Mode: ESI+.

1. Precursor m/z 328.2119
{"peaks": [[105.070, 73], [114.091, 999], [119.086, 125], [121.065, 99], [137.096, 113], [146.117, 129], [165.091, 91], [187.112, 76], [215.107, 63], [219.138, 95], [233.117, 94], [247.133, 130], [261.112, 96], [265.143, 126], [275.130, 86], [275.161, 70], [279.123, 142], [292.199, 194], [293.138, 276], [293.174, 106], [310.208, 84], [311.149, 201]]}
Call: Tentative composition C17H30NO5+. Another ion of the same compound would help confirm this. Confidence 0.80. Elutes at 6.6 min.
Peak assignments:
  105.070 C8H9+
  114.091 C6H12NO+
  119.086 C9H11+
  121.065 C8H9O+
  137.096 C9H13O+
  146.117 C7H16NO2+
  165.091 C10H13O2+
  215.107 C14H15O2+
  219.138 C14H19O2+
  233.117 C14H17O3+
  247.133 C15H19O3+
  265.143 C15H21O4+
  293.174 C17H25O4+

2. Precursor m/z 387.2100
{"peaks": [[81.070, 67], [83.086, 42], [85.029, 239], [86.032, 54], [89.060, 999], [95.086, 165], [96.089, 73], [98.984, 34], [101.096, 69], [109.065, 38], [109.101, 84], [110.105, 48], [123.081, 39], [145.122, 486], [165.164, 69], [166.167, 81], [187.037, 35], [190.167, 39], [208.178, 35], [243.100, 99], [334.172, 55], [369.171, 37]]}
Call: Small ions: 165.164 C12H21+, 145.122 C8H17O2+, 109.101 C8H13+, 101.096 C6H13O+, 95.086 C7H11+, 89.060 C4H9O2+, 85.029 C4H5O2+, 81.070 C6H9+. Formula candidates: C22H31N2O2S+ (score 0.28, explains 73%). Elutes at 6.7 min.

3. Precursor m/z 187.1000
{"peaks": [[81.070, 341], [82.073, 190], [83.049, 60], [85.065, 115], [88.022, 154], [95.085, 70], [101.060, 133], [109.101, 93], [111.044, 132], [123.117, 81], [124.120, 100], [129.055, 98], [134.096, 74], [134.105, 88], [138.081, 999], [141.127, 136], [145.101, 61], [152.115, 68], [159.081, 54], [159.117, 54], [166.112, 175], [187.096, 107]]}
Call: Small ions: 145.101 C11H13+, 134.096 C9H12N+, 123.117 C9H15+, 109.101 C8H13+, 95.085 C7H11+, 81.070 C6H9+. Elutes at 6.7 min.

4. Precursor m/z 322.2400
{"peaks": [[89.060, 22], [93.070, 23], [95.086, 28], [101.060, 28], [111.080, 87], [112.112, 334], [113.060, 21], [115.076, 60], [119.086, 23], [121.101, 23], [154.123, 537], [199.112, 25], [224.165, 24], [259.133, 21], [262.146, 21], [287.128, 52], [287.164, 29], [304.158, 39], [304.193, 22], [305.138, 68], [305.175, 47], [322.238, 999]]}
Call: Small ions: 115.076 C6H11O2+, 112.112 C7H14N+, 111.080 C7H11O+, 101.060 C5H9O2+, 95.086 C7H11+. Elutes at 7.0 min.

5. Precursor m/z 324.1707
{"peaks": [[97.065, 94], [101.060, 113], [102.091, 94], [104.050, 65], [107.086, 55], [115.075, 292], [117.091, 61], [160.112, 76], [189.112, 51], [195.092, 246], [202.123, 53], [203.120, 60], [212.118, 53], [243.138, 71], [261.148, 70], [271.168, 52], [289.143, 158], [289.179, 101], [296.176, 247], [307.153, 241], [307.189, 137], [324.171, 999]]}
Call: Mass differences fit CO to 296.176. Formula candidates: C19H22N3O2+ (score 0.54, explains 68%). If right, neutral C19H21N3O2, [M+H]+. Assuming C19H22N3O2+: assigned ions: 296.176 C18H22N3O+, 243.138 C16H19O2+, 212.118 C13H14N3+, 202.123 C13H16NO+, 195.092 C13H11N2+, 160.112 C11H14N+, 117.091 C6H13O2+, 115.075 C6H11O2+, 107.086 C8H11+, 104.050 C7H6N+, 102.091 C5H12NO+, 101.060 C5H9O2+, 97.065 C6H9O+. Elutes at 7.0 min.

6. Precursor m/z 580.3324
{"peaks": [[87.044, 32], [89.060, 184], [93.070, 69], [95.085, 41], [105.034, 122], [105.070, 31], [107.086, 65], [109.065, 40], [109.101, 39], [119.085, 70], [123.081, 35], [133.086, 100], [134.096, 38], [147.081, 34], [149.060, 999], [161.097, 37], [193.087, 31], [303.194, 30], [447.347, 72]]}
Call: [M+NH4]+ of C27H46O12; best candidate, uncertain: O=C(OCCOCCOCCOCCOCCOCCOCCOCCOCCOCCO)c1ccccc1. Likely class: Benzene and substituted derivatives. Confidence 0.65. Elutes at 7.1 min.
Candidates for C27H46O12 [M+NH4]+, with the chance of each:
  0.65 O=C(OCCOCCOCCOCCOCCOCCOCCOCCOCCOCCO)c1ccccc1
  0.35 none of these
Peak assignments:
  89.060 C4H9O2+
  93.070 C7H9+
  95.085 C7H11+
  105.034 C7H5O+
  107.086 C8H11+
  119.085 C9H11+
  133.086 C6H13O3+
  149.060 C9H9O2+

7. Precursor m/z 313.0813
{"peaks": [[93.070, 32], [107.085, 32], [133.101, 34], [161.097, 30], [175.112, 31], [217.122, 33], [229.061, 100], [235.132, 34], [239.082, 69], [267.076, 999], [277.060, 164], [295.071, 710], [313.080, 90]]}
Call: Mass differences fit H2O to 295.071, 2 H2O to 277.060, CH2O2 to 267.076. Formula candidates: C16H13N2O5+ (score 0.70, explains 87%). If right, neutral C16H12N2O5, [M+H]+. Assuming C16H13N2O5+: fragments: 295.071 C16H11N2O4+, 277.060 C16H9N2O3+, 267.076 C15H11N2O3+, 239.082 C14H11N2O2+, 229.061 C12H9N2O3+. Elutes at 7.1 min.

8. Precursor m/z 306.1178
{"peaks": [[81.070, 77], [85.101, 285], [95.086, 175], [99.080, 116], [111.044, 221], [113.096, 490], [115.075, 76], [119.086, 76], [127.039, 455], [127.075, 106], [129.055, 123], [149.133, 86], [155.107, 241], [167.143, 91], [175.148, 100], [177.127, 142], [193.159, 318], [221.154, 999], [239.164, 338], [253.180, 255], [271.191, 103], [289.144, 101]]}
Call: Small ions: 155.107 C9H15O2+, 149.133 C11H17+, 129.055 C6H9O3+, 127.075 C7H11O2+, 127.039 C6H7O3+, 119.086 C9H11+, 115.075 C6H11O2+, 113.096 C7H13O+, 111.044 C6H7O2+, 99.080 C6H11O+, 95.086 C7H11+, 85.101 C6H13+, 81.070 C6H9+. Elutes at 7.3 min.

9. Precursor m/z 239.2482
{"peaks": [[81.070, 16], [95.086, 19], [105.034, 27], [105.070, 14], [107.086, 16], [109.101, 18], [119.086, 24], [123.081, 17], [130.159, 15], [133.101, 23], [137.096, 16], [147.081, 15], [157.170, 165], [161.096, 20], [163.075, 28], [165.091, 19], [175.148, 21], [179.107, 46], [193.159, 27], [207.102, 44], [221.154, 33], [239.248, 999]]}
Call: Tentative composition C15H31N2+. Another ion of the same compound would help confirm this. Elutes at 7.9 min.

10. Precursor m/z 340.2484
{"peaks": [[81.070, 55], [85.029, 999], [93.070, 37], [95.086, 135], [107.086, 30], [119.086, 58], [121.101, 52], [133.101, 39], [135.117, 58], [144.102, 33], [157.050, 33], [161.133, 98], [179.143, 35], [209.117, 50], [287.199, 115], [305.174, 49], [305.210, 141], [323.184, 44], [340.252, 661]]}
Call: Formula candidates: C19H34NO4+ (score 0.86, explains 79%). Assuming C19H34NO4+: fragments: 209.117 C12H17O3+, 161.133 C12H17+, 135.117 C10H15+, 121.101 C9H13+, 119.086 C9H11+, 95.086 C7H11+, 85.029 C4H5O2+, 81.070 C6H9+. Elutes at 8.2 min.

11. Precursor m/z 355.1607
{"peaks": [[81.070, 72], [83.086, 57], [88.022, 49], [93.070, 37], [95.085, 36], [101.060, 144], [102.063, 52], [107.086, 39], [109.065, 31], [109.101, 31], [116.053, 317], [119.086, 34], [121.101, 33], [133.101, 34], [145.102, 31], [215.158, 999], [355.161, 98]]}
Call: Small ions: 101.060 C5H9O2+, 83.086 C6H11+, 81.070 C6H9+. Formula candidates: C18H28ClN2OS+ (score 0.08, explains 82%). Elutes at 8.3 min.

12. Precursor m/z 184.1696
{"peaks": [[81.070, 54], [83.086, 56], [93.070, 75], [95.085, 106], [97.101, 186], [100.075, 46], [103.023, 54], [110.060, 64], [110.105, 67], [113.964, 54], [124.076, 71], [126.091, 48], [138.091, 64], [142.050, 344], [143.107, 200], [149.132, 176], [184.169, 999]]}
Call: Likely formula C11H21NO ([M+H]+, ion C11H22NO+). Elutes at 8.3 min.

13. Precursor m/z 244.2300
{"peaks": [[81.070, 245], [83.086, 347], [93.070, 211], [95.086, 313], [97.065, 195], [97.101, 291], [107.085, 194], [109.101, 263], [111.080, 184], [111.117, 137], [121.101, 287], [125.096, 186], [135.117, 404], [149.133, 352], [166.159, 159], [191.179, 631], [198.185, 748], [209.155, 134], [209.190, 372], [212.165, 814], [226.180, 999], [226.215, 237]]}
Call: No confident match or formula. Elutes at 8.3 min.

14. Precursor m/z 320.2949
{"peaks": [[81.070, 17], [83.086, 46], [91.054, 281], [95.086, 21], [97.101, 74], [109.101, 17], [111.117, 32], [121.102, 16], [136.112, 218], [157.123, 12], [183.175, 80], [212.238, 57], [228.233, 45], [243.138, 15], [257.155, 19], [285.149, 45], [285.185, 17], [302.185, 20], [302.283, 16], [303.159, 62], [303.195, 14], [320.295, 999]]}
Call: Tentatively benzyl-(2-hydroxydodecyl)-dimethylazanium, CCCCCCCCCCC(O)C[N+](C)(C)Cc1ccccc1 or a related isomer (C21H38NO, [M]+). Likely class: Benzene and substituted derivatives. Confidence 0.50. Elutes at 8.9 min.
Peak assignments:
  81.070 C6H9+
  83.086 C6H11+
  91.054 C7H7+
  95.086 C7H11+
  97.101 C7H13+
  109.101 C8H13+
  111.117 C8H15+
  121.102 C9H13+
  136.112 C9H14N+
  183.175 C12H23O+
  212.238 C14H30N+
  228.233 C14H30NO+
  320.295 precursor

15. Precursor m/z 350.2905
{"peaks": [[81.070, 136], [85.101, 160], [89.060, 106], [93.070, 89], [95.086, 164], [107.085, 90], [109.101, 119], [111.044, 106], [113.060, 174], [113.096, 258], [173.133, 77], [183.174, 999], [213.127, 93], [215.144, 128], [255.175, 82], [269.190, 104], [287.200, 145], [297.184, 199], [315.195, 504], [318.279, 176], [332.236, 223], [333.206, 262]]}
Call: Small ions: 113.096 C7H13O+, 113.060 C6H9O2+, 111.044 C6H7O2+, 109.101 C8H13+, 107.085 C8H11+, 95.086 C7H11+, 93.070 C7H9+, 89.060 C4H9O2+, 85.101 C6H13+, 81.070 C6H9+. Elutes at 9.5 min.

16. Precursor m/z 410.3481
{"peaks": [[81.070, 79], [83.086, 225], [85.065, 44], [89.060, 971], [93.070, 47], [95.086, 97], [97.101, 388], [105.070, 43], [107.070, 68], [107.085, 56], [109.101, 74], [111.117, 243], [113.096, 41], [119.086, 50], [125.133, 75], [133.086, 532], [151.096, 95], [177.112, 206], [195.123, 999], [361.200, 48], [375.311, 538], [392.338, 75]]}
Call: Mass differences fit H2O + NH3 to 375.311. Small ions: 151.096 C6H15O4+, 133.086 C6H13O3+, 125.133 C9H17+, 111.117 C8H15+, 109.101 C8H13+, 107.085 C8H11+, 107.070 C4H11O3+, 97.101 C7H13+, 95.086 C7H11+, 89.060 C4H9O2+, 83.086 C6H11+, 81.070 C6H9+. Elutes at 9.8 min.

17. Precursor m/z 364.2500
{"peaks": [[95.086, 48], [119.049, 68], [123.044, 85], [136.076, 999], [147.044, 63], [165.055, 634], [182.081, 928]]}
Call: [M+H]+ of C21H33NO4; probably N-Dodecanoyl-Tyrosine, CCCCCCCCCCCC(=O)NC(Cc1ccc(O)cc1)C(=O)O or a near isomer. Likely class: Carboxylic acids and derivatives. Confidence 0.84. Elutes at 10.0 min.
Candidates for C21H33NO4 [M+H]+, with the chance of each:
  0.84 N-Dodecanoyl-Tyrosine, CCCCCCCCCCCC(=O)NC(Cc1ccc(O)cc1)C(=O)O
  0.16 none of these
Peak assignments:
  95.086 C7H11+
  119.049 C8H7O+
  123.044 C7H7O2+
  136.076 C8H10NO+
  147.044 C9H7O2+
  165.055 C9H9O3+
  182.081 C9H12NO3+

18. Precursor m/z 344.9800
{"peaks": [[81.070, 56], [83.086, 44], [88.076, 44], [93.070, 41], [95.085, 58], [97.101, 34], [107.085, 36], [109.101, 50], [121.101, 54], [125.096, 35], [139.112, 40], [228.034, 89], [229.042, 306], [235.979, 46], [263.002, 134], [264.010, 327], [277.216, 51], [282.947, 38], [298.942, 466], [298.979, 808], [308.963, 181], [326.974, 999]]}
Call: Small ions: 121.101 C9H13+, 109.101 C8H13+, 95.085 C7H11+, 81.070 C6H9+. Elutes at 10.3 min.

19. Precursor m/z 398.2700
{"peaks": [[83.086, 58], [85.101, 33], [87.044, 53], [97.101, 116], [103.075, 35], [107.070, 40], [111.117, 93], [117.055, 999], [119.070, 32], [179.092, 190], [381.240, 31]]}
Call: Small ions: 117.055 C5H9O3+, 111.117 C8H15+, 97.101 C7H13+, 87.044 C4H7O2+, 83.086 C6H11+. Formula candidates: C25H36NO3+ (score 0.20, explains 82%). Elutes at 10.9 min.

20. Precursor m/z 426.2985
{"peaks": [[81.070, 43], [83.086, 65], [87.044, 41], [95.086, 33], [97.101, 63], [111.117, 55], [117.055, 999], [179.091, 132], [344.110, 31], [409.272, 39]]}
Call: Small ions: 117.055 C5H9O3+, 111.117 C8H15+, 97.101 C7H13+, 83.086 C6H11+. Formula candidates: C20H45NO6P+ (score 0.20, explains 91%). Elutes at 11.4 min.

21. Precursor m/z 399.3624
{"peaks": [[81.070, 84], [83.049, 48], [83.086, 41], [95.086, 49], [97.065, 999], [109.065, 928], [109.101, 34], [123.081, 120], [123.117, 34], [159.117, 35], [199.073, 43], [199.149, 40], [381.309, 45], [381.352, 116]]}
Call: [M+H]+ of C28H46O; best candidate, uncertain: campest-4-en-3-one, CC(C)C(C)CCC(C)C1CCC2C3CCC4=CC(=O)CCC4(C)C3CCC12C. Likely class: Steroids and steroid derivatives. Confidence 0.68. Elutes at 13.1 min.
Candidates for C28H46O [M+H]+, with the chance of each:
  0.68 campest-4-en-3-one, CC(C)C(C)CCC(C)C1CCC2C3CCC4=CC(=O)CCC4(C)C3CCC12C
  0.03 CCC(C)CCCC(C)C1CCC2C3CCC4=CC(=O)CCC4(C)C3CCC12C
  0.29 none of these
Peak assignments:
  81.070 C6H9+
  83.049 C5H7O+
  83.086 C6H11+
  95.086 C7H11+
  97.065 C6H9O+
  109.065 C7H9O+
  123.081 C8H11O+
  199.149 C15H19+
  381.352 C28H45+

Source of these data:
Source given for the study: environmental samples
MS platform: Q Exactive
Extract: solid-phase extraction (PPL)
Material: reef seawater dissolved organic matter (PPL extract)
Setting: coral reef, Moorea
Data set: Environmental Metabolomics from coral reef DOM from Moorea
